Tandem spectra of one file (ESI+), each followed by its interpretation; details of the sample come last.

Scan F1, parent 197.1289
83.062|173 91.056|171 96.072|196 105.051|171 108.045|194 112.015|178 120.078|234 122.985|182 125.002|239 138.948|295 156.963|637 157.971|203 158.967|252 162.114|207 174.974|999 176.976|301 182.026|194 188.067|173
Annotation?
Tentative composition C10H17N2O2+. Much of the strong signal is not assigned to this ion. Elutes at 83 s.

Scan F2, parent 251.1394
84.080|154[C5H10N+] 103.054|724[C8H7+] 104.061|172[C8H8+•] 110.071|183 120.080|833[C8H10N+] 121.088|170[C8H11N+•] 122.082|160[C4H12NO3+] 128.050|269 129.103|156[C6H13N2O+] 130.065|166[C9H8N+] 131.048|231[C9H7O+] 136.074|380 146.061|449 170.098|319 188.107|999[C12H14NO+] 189.111|317 234.113|235[C13H16NO3+] 234.953|272
Identity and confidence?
Tentative composition C13H19N2O3+. Estimated probability 0.86. Elutes at 80 s.

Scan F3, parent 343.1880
127.085|133 130.065|999[C9H8N+] 131.068|109 132.080|163[C9H10N+] 152.082|67[C7H10N3O+] 153.065|401[C7H9N2O2+] 155.082|690[C7H11N2O2+] 156.085|90 157.078|106 159.092|84 170.060|319[C11H8NO+] 185.069|70 197.105|74 239.117|157[C15H15N2O+] 284.139|754[C16H18N3O2+] 285.142|103 326.159|171[C17H20N5O2+] 343.188|376[C17H23N6O2+ (precursor)]
Annotation?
Tentatively NC(N)=NCCCC1NC(=O)C(Cc2c[nH]c3ccccc23)NC1=O or a related isomer (C17H22N6O2, [M+H]+). Estimated probability 0.52. Elutes at 64 s.
Candidates for C17H22N6O2 [M+H]+, with the chance of each: NC(N)=NCCCC1NC(=O)C(Cc2c[nH]c3ccccc23)NC1=O: 52%; not listed: 48%

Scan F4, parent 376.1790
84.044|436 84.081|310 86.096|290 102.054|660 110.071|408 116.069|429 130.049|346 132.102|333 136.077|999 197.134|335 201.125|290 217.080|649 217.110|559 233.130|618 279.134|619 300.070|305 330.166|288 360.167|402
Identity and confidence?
Low-mass fragments fit 130.049 C5H8NO3+, 102.054 C4H8NO2+, 86.096 C5H12N+, 84.081 C5H10N+, 84.044 C4H6NO+. Formula: undetermined. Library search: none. Elutes at 71 s.

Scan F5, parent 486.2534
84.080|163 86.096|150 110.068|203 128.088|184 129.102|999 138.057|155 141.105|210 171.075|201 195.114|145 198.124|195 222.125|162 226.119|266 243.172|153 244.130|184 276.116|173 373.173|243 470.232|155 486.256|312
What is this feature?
Low-mass fragments fit 86.096 C5H12N+, 84.080 C5H10N+. Formula: undetermined. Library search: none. Elutes at 80 s.

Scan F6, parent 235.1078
91.054|229[C7H7+] 93.070|117[C7H9+] 102.928|171 103.053|358[C8H7+] 110.007|100 114.039|236 120.081|999[C8H10N+] 121.083|246 124.006|145 130.065|169[C9H8N+] 134.059|97 136.009|104 144.080|129[C10H10N+] 146.057|125 160.083|112 176.075|105 192.029|143 198.941|111
What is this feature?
Ion C12H15N2O3+, likely [M+H]+ of C12H14N2O3; structure open. Estimated probability 0.79. Elutes at 66 s.

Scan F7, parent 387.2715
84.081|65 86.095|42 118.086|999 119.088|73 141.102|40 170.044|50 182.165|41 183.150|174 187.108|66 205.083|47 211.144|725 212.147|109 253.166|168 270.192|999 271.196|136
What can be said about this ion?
Low-mass fragments fit 118.086 C5H12NO2+, 84.081 C5H10N+. Formula: undetermined. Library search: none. Elutes at 49 s.

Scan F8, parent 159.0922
87.947|79 89.039|148[C7H5+] 90.047|157[C7H6+•] 94.032|77 99.008|104 104.049|137[C7H6N+] 105.068|308 115.054|536[C9H7+] 116.052|199 117.057|894[C8H7N+•] 118.059|219 130.066|999[C9H8N+] 131.070|125 132.079|458 140.049|121 142.064|226 143.069|177 157.084|137
What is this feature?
Tentative composition C10H11N2+. The call may need more than this one scan. Estimated probability 0.61. Elutes at 54 s.

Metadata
Listed for the study as a whole: Staphylococcus aureus, Staphylococcus haemolyticus, Acinetobacter pittii, Pantoea conspicua
Acquired on: maXis
Extract: 50% methanol
Material: bacterial isolate extract
Method: C18 reversed phase, positive mode, maXis Impact
Study: Metabolome vs Metagenome Project
